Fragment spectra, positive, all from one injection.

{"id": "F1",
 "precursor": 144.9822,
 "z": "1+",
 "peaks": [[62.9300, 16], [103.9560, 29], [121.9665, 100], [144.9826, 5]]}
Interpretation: Reads as inorganic or metal-containing ion. RT = 13.7 min

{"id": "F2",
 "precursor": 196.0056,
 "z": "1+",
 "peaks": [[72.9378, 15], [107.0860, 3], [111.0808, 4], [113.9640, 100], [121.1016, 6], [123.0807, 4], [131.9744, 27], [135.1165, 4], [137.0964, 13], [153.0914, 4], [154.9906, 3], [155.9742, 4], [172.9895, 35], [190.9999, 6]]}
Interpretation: Reads as inorganic or metal-containing ion. RT = 10.4 min

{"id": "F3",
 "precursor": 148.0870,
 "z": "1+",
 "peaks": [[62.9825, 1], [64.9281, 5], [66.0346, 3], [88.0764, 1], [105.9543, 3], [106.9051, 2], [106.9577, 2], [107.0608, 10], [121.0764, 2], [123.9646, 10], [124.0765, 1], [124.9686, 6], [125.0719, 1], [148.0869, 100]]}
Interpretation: Ion formula C8H10N3+; adduct and structure open. May be an in-source fragment. RT = 13.8 min

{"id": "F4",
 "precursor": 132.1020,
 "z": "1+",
 "peaks": [[60.0816, 36, "C3H10N+"], [62.9298, 42], [73.0291, 100, "C3H5O2+"], [86.0970, 7, "C5H12N+"], [103.9560, 10], [121.9664, 37], [132.1021, 71, "precursor"]]}
Interpretation: Ion C6H14NO2+, likely [M]+ of C6H14NO2; structure open. RT = 13.8 min.
Candidates, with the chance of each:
  2-formyloxyethyl(trimethyl)azanium, C[N+](C)(C)CCOC=O as [M]+ 0.26
  Beta-alanine betaine, C[N+](C)(C)CCC(=O)[O-] as [M+H]+ 0.11
  not listed 0.63

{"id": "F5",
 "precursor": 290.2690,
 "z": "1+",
 "peaks": [[55.0550, 3, "C4H7+"], [56.0502, 5, "C3H6N+"], [58.0659, 4, "C3H8N+"], [74.0607, 8, "C3H8NO+"], [83.0861, 6, "C6H11+"], [88.0762, 7, "C4H10NO+"], [122.0816, 6, "C4H12NO3+"], [123.0807, 3, "C8H11O+"], [127.0755, 4, "C7H11O2+"], [169.0863, 9], [227.1280, 4], [242.2476, 35, "C15H32NO+"], [243.2509, 4], [290.2689, 100, "precursor"]]}
Interpretation: Ion C16H36NO3+, likely [M+H]+ of C16H35NO3; structure open. RT = 13.9 min.
Candidates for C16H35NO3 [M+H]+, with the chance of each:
  N,N-bis(2-hydroxyethyl)dodecan-1-amine oxide, CCCCCCCCCCCC[N+]([O-])(CCO)CCO 0.10
  not listed 0.90

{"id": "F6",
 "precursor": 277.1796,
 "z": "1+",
 "peaks": [[57.0707, 50, "C4H9+"], [91.8866, 5], [95.0860, 5, "C7H11+"], [109.1012, 5, "C8H13+"], [123.0806, 11, "C8H11O+"], [123.1170, 6, "C9H15+"], [147.0441, 75, "C9H7O2+"], [165.0546, 100, "C9H9O3+"], [166.0579, 7], [203.1068, 18, "C13H15O2+"], [221.1172, 47, "C13H17O3+"], [222.1207, 6], [259.1694, 5, "C17H23O2+"], [277.1787, 11, "precursor"]]}
Interpretation: [M+H]+ of C17H24O3; a weak lead is 3,5-Di-tert-butyl-4-hydroxycinnamic acid, (E)-, CC(C)(C)c1cc(C=CC(=O)O)cc(C(C)(C)C)c1O or something close to it. RT = 10.5 min.
Candidates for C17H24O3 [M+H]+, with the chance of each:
  3,5-Di-tert-butyl-4-hydroxycinnamic acid, (E)-, CC(C)(C)c1cc(C=CC(=O)O)cc(C(C)(C)C)c1O 0.44
  6,8-ditert-butyl-2-hydroxy-2,3-dihydrochromen-4-one, CC(C)(C)c1cc2c(c(C(C)(C)C)c1)OC(O)CC2=O 0.04
  not listed 0.52

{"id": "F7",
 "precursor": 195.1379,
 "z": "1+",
 "peaks": [[107.0859, 11, "C8H11+"], [111.0809, 13, "C7H11O+"], [113.9640, 100], [119.0858, 13, "C9H11+"], [121.1014, 32, "C9H13+"], [131.9745, 31], [135.1171, 12, "C10H15+"], [137.0961, 55, "C9H13O+"], [149.1328, 11, "C11H17+"], [153.0911, 14, "C9H13O2+"], [159.1171, 11, "C12H15+"], [172.9893, 44], [177.1275, 19, "C12H17O+"], [195.1377, 24, "precursor"]]}
Interpretation: Ion C12H19O2+, likely [M+H]+ of C12H18O2; structure open. RT = 10.6 min

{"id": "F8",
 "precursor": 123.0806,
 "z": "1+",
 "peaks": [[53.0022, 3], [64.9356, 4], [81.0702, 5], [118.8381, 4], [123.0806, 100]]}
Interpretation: Ion formula C8H11O+; adduct and structure open. RT = 12.5 min

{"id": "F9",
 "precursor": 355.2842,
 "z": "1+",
 "peaks": [[60.0453, 29], [69.0706, 24, "C5H9+"], [81.0705, 20, "C6H9+"], [83.0861, 24, "C6H11+"], [95.0860, 36, "C7H11+"], [97.1019, 18, "C7H13+"], [107.0859, 13, "C8H11+"], [109.1016, 100, "C8H13+"], [121.1015, 14, "C9H13+"], [123.0808, 15, "C8H11O+"], [123.1171, 36, "C9H15+"], [137.1326, 19, "C10H17+"], [149.1327, 17, "C11H17+"], [151.1481, 38, "C11H19+"]]}
Interpretation: Ion C21H39O4+, likely [M+H]+ of C21H38O4; structure open. RT = 10.5 min

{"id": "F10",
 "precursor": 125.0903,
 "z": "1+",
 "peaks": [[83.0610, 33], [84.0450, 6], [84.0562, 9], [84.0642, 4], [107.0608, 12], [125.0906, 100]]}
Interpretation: No confident formula. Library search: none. RT = 13.8 min

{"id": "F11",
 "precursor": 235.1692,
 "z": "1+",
 "peaks": [[57.0707, 17, "C4H9+"], [81.0704, 3, "C6H9+"], [95.0859, 4, "C7H11+"], [109.1017, 2, "C8H13+"], [123.0808, 5, "C8H11O+"], [123.1172, 3, "C9H15+"], [133.1017, 2, "C10H13+"], [137.0964, 2, "C9H13O+"], [147.1173, 3, "C11H15+"], [161.1334, 2, "C12H17+"], [170.9952, 2], [179.1070, 28, "C11H15O2+"], [193.1223, 2, "C12H17O2+"], [235.1694, 100, "precursor"]]}
Interpretation: [M+H]+ of C15H22O2, probably 3,5-Ditert-butyl-4-hydroxybenzaldehyde, CC(C)(C)c1cc(C=O)cc(C(C)(C)C)c1O. RT = 10.5 min.
Candidates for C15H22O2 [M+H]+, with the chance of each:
  3,5-Ditert-butyl-4-hydroxybenzaldehyde, CC(C)(C)c1cc(C=O)cc(C(C)(C)C)c1O 0.83
  not listed 0.17

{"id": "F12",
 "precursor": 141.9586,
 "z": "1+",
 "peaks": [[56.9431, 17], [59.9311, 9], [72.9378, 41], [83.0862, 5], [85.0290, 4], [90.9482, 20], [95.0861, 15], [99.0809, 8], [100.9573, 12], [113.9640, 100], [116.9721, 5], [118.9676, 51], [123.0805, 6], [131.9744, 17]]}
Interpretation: Reads as inorganic or metal-containing ion. RT = 10.4 min

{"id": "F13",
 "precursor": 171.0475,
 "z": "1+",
 "peaks": [[60.0452, 4], [74.0607, 4], [95.0861, 7, "C7H11+"], [111.0803, 6, "C7H11O+"], [116.0711, 3], [156.0240, 80, "C7H8O2S+•"], [157.0266, 3], [171.0476, 100, "precursor"]]}
Interpretation: Ion formula probably C8H11O2S+. RT = 13.8 min

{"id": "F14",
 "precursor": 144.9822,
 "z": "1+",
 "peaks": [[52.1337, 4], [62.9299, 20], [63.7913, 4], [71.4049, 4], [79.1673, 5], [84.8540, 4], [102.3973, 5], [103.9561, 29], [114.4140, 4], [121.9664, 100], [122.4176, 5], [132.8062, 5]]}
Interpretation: Reads as inorganic or metal-containing ion. RT = 13.2 min

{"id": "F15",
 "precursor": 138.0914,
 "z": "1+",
 "peaks": [[56.0503, 2, "C3H6N+"], [95.0858, 2, "C7H11+"], [128.9588, 2], [138.0916, 100, "precursor"]]}
Interpretation: Ion C8H12NO+, likely [M+H]+ of C8H11NO; structure open. RT = 13.7 min.
Candidates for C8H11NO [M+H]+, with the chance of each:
  7-isocyanatobicyclo[2.2.1]heptane, O=C=NC1C2CCC1CC2 0.09
  1-bicyclo[2.2.1]heptanyl cyanate, N#COC12CCC(CC1)C2 0.04
  not listed 0.87

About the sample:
Acquired on: Q Exactive
Run details: run type: blank; method: C18 RP-UHPLC, positive LC-MS/MS, Q Exactive
Project: SEED - Hyperbaric Follow-Up Nov 2020
